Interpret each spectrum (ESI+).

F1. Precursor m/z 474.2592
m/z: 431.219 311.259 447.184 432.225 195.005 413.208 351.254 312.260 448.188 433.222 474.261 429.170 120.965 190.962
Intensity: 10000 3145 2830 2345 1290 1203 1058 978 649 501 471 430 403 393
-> A weak lead: LPE 16:1, C21H42NO7P, [M+Na]+. tR 365 s.
Assigned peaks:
m/z 474.261 C21H42NNaO7P+ precursor
m/z 431.219 C19H37NaO7P+ (loss of C2H5N)
m/z 413.208 C19H35NaO6P+ (loss of C2H7NO)
m/z 311.259 C19H35O3+

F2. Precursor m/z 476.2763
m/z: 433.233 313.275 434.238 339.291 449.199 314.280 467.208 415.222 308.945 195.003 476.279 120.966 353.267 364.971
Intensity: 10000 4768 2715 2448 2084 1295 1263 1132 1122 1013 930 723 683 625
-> A weak lead: LPE 16:0, C21H44NO7P, [M+Na]+. tR 390 s.
Assigned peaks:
m/z 476.279 C21H44NNaO7P+ precursor
m/z 433.233 C19H39NaO7P+ (loss of C2H5N)
m/z 415.222 C19H37NaO6P+ (loss of C2H7NO)
m/z 353.267 C19H38NaO4+
m/z 313.275 C19H37O3+
m/z 195.003 C3H9NaO6P+

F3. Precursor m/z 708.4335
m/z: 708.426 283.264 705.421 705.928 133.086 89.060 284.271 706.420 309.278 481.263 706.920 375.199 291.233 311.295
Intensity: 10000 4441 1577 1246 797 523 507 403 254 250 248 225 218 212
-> By mass alone: 89.060 C4H9O2+. No formula scored well. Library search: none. tR 451 s.

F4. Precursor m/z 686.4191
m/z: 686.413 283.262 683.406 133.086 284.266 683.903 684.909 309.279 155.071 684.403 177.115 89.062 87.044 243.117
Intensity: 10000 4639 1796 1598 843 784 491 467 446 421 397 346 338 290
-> By mass alone: 155.071 C8H11O3+, 87.044 C4H7O2+. No formula scored well. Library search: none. tR 452 s.

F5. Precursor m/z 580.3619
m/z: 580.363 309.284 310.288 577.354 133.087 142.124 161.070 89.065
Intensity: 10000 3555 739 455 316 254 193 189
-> By mass alone: 142.124 C8H16NO+. No formula scored well. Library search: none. tR 494 s.

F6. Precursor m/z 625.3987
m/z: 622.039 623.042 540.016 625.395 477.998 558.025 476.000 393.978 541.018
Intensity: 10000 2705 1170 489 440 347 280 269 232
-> Ion formula probably C34H57O10+. This spectrum alone may not be enough to confirm it. Much of the strong signal is not assigned to this ion. tR 517 s.

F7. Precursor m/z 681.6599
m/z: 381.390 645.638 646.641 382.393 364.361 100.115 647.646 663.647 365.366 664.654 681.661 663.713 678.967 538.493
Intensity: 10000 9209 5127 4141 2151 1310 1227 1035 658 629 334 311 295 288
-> Neutral losses: H2O to 663.647, 2 H2O to 645.638. No formula scored well. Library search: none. tR 547 s.

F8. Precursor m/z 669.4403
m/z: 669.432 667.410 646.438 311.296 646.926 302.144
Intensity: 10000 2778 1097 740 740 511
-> Ion formula probably C40H61O8+. A better scan would help confirm this. tR 559 s.

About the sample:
Organism: Leptospira
Mass spectrometer: maXis
Strain: Paris
Medium: medium with vitamin B12
Method: C18 LC-MS/MS positive mode, maXis
Study: Leptospira-media-test
Tags: Leptospira media
Repository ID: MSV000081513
